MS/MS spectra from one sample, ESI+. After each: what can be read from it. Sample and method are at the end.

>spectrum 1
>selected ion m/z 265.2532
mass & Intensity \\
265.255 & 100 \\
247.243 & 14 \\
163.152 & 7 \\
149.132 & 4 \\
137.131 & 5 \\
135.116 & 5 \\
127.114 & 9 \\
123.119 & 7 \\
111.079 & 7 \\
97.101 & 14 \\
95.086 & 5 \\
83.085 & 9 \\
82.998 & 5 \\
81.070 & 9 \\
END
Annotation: A weak lead: FA 18:1, C18H34O2, [M+H-H2O]+. Retention 9.4 min.
Peaks: 265.255 = C18H33O+ (precursor) | 247.243 = C18H31+ (loss of H2O) | 149.132 = C11H17+ | 137.131 = C10H17+ | 135.116 = C10H15+ | 111.079 = C7H11O+ | 97.101 = C7H13+ | 95.086 = C7H11+ | 83.085 = C6H11+ | 81.070 = C6H9+

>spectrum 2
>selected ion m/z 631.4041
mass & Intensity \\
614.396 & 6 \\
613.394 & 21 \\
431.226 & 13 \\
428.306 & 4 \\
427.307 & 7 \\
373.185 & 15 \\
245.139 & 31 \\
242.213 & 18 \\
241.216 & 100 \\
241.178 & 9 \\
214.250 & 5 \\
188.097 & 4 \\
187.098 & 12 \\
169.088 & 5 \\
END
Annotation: Ion C33H59O11+, likely [M+H]+ of C33H58O11; structure open. This ion alone may not settle the call. Retention 10.0 min.
Peaks: 613.394 = C33H57O10+ (loss of H2O) | 431.226 = C21H35O9+ | 427.307 = C24H43O6+ | 373.185 = C18H29O8+ | 245.139 = C12H21O5+ | 241.216 = C15H29O2+ | 241.178 = C14H25O3+ | 187.098 = C9H15O4+

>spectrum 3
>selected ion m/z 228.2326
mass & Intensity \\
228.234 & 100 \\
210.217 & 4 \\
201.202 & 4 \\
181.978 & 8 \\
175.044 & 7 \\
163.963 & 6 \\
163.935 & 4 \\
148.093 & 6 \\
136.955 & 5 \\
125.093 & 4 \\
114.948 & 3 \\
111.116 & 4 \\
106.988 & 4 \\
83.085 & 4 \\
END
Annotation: Ion formula probably C14H30NO+. A better scan would help confirm this. Retention 9.5 min.

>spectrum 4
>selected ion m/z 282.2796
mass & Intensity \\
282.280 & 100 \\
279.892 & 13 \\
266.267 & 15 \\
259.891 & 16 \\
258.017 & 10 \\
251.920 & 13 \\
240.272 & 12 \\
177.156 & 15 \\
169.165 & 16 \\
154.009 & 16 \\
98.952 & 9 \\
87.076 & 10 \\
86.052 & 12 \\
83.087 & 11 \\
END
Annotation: Ion formula probably C18H36NO+. Much of the strong signal is not assigned to this ion. Retention 9.9 min.

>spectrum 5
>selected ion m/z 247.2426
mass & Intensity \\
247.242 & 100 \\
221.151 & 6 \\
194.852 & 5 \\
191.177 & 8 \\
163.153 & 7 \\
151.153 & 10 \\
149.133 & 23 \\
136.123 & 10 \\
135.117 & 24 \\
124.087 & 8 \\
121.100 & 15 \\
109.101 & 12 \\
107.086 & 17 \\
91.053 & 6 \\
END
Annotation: Composition C18H31+; not identified further. A better scan would help confirm this. Retention 9.4 min.
Peaks: 247.242 = C18H31+ (precursor) | 149.133 = C11H17+ (loss of C7H14) | 135.117 = C10H15+ | 121.100 = C9H13+ | 109.101 = C8H13+ | 107.086 = C8H11+ | 91.053 = C7H7+

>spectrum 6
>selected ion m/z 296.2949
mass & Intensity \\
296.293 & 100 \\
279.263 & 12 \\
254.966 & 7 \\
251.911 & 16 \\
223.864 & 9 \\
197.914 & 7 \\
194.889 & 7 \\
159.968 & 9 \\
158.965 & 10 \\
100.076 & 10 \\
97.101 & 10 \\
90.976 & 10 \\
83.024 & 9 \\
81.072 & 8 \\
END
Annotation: Ion formula probably C19H38NO+. A better scan would help confirm this. Retention 9.9 min.

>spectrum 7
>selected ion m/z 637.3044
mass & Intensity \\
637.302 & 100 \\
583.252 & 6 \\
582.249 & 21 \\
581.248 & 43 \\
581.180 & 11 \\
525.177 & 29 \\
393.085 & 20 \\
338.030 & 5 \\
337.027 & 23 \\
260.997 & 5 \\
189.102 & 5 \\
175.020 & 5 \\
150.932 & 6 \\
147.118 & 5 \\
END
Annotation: Ion formula probably C23H46N6NaO13+. A better scan would help confirm this. Retention 10.0 min.
Structure candidates for C23H46N6O13 [M+Na]+, most likely first: Neomycin, NCC1OC(OC2C(CO)OC(OC3C(O)C(N)CC(N)C3OC3OC(CN)C(O)C(O)C3N)C2O)C(N)C(O)C1O, p=21% | something else, p=79%
Peaks: 637.302 = C23H46N6NaO13+ (precursor) | 525.177 = C15H30N6NaO13+ | 147.118 = C11H15+

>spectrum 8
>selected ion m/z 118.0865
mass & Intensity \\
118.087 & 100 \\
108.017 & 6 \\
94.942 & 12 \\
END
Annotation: Ion formula probably C5H12NO2+. Retention 9.1 min.

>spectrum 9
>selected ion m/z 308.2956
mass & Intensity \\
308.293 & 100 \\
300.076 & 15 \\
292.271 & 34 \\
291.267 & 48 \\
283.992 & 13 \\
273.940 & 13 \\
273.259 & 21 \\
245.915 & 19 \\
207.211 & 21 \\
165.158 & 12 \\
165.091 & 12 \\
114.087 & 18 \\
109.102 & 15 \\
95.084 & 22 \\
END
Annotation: Ion formula probably C20H38NO+. Much of the strong signal is not assigned to this ion. Retention 9.8 min.

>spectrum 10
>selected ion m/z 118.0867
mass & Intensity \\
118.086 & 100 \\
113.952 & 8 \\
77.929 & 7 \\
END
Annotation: Composition C5H12NO2+; not identified further. A better scan would help confirm this. Retention 9.6 min.

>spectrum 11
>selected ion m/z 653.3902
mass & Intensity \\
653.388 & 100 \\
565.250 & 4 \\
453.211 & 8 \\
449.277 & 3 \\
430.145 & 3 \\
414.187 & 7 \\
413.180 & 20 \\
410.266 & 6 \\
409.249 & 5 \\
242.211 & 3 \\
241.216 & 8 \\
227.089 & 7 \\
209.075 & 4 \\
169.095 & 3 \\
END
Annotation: Ion C33H58NaO11+, likely [M+Na]+ of C33H58O11; structure open. A better scan would help confirm this. Retention 10.0 min.
Peaks: 653.388 = C33H58NaO11+ (precursor) | 453.211 = C21H34NaO9+ | 449.277 = C22H41O9+ | 241.216 = C15H29O2+ | 227.089 = C9H16NaO5+

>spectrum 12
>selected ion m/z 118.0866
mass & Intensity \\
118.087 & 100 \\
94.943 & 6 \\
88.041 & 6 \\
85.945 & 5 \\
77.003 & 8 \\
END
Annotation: Ion formula probably C5H12NO2+. Retention 9.6 min.

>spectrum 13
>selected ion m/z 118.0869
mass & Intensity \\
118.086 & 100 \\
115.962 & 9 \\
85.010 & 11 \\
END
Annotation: Ion formula probably C5H12NO2+. Retention 9.1 min.

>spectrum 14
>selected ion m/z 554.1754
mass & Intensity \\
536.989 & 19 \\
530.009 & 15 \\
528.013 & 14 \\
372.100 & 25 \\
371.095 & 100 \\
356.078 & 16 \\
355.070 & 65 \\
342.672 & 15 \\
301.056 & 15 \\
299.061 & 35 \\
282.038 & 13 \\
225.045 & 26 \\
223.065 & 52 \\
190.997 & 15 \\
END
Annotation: Reads as siloxane background ion. A better scan would help confirm this. Retention 10.2 min.

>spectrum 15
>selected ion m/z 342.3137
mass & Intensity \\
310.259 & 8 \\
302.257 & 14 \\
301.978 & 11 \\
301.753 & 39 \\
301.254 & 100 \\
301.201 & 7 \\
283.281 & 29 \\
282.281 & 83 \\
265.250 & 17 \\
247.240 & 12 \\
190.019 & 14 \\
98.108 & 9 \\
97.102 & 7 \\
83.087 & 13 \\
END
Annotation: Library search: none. No formula scored well. By mass alone: 97.102 C7H13+, 83.087 C6H11+. Retention 9.6 min.

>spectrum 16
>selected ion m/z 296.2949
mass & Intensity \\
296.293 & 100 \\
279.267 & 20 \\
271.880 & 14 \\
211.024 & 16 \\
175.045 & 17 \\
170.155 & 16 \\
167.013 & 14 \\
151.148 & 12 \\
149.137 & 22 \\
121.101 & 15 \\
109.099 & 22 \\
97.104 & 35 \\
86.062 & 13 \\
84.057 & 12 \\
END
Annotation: Ion formula probably C19H38NO+. A better scan would help confirm this. Much of the strong signal is not assigned to this ion. Retention 9.9 min.

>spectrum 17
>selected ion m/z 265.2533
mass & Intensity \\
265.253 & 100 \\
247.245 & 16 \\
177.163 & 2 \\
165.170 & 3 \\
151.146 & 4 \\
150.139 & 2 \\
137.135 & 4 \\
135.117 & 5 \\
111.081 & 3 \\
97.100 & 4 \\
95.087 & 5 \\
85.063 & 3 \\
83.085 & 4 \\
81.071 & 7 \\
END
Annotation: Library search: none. No formula scored well. By mass alone: 135.117 C10H15+, 97.100 C7H13+, 95.087 C7H11+, 83.085 C6H11+, 81.071 C6H9+. Retention 9.4 min.

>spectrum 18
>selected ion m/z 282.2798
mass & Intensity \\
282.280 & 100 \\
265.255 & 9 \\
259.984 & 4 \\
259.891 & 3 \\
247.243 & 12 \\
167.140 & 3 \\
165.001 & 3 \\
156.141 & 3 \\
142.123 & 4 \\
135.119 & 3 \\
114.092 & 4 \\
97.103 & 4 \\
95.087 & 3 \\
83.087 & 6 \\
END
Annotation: Composition C18H36NO+; not identified further. Retention 9.3 min.

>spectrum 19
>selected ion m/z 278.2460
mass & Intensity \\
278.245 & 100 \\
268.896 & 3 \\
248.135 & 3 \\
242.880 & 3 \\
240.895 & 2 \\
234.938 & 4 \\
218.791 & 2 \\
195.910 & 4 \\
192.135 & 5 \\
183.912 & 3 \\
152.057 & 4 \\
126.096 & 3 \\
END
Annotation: Composition C16H33NNaO+; not identified further. This ion alone may not settle the call. Retention 9.2 min.

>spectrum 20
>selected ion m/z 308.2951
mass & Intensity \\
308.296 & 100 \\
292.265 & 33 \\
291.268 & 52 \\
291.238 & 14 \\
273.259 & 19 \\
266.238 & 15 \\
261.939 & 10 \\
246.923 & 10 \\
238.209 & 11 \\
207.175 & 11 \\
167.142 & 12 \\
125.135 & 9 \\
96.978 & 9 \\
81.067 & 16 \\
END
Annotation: Ion formula probably C20H38NO+. Retention 9.8 min.

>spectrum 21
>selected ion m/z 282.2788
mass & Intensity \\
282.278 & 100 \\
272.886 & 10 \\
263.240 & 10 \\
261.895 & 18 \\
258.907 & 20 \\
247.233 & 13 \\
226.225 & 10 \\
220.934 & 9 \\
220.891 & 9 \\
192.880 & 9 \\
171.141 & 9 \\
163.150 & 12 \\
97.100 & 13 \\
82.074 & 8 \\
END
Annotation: Ion formula probably C18H36NO+. Retention 9.9 min.

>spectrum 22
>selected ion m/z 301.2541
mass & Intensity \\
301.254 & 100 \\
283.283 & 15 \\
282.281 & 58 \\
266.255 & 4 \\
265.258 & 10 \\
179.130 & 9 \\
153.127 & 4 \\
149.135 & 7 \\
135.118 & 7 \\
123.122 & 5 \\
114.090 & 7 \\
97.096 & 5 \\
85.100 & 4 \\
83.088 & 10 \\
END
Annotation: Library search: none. No formula scored well. By mass alone: 135.118 C10H15+, 85.100 C6H13+. Retention 9.4 min.

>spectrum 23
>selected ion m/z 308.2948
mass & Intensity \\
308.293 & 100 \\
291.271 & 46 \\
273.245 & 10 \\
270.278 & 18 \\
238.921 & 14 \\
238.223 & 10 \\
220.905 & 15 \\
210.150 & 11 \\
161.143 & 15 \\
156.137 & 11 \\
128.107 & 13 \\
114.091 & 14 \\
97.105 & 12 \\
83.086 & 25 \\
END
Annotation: Ion formula probably C20H38NO+. Retention 9.7 min.

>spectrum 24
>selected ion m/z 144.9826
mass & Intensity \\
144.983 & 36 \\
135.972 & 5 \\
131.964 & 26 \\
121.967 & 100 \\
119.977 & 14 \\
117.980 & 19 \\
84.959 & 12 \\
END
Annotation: Reads as inorganic or metal-containing ion. Retention 9.8 min.

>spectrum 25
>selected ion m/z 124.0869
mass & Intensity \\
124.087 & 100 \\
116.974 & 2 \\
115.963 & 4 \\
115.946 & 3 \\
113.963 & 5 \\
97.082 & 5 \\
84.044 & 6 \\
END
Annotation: Ion formula probably C6H10N3+. Retention 9.8 min.

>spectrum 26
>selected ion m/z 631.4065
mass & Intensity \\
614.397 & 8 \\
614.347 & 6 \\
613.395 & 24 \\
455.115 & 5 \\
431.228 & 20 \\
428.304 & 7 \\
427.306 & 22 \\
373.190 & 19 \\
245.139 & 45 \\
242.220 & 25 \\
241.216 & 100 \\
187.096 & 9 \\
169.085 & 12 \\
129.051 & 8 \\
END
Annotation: Ion C33H59O11+, likely [M+H]+ of C33H58O11; structure open. This ion alone may not settle the call. Retention 10.0 min.
Peaks: 613.395 = C33H57O10+ (loss of H2O) | 431.228 = C21H35O9+ | 427.306 = C24H43O6+ | 245.139 = C12H21O5+ | 241.216 = C15H29O2+ | 187.096 = C9H15O4+ | 169.085 = C9H13O3+

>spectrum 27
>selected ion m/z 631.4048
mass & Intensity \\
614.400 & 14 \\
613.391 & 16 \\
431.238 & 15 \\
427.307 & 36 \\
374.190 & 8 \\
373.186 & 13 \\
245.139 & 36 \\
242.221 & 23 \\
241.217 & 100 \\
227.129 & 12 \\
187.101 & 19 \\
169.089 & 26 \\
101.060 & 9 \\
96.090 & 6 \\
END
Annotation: Ion C33H59O11+, likely [M+H]+ of C33H58O11; structure open. This ion alone may not settle the call. Retention 10.0 min.
Peaks: 613.391 = C33H57O10+ (loss of H2O) | 427.307 = C24H43O6+ | 373.186 = C18H29O8+ | 245.139 = C12H21O5+ | 241.217 = C15H29O2+ | 227.129 = C12H19O4+ | 101.060 = C5H9O2+

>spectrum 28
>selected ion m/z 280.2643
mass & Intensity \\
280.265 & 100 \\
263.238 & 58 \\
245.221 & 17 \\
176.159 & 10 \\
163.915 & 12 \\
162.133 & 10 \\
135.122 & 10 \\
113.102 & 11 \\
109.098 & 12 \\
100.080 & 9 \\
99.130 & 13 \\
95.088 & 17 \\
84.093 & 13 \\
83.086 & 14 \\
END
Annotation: Ion formula probably C18H34NO+. Retention 9.0 min.

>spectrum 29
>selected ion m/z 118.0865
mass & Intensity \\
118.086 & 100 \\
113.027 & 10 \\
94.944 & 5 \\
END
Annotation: Composition C5H12NO2+; not identified further. A better scan would help confirm this. Retention 9.6 min.

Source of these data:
Source: Citrus sinensis
Instrument: maXis 4G
Preparation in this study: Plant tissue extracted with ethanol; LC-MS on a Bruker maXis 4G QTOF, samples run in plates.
Sample metadata: strain: Ruby Red; genotype: rootstock: 897 (Cleo x Flying Dragon Trifoliate); hlb disease rating: 1; health: Survivor; material: Budwood
Data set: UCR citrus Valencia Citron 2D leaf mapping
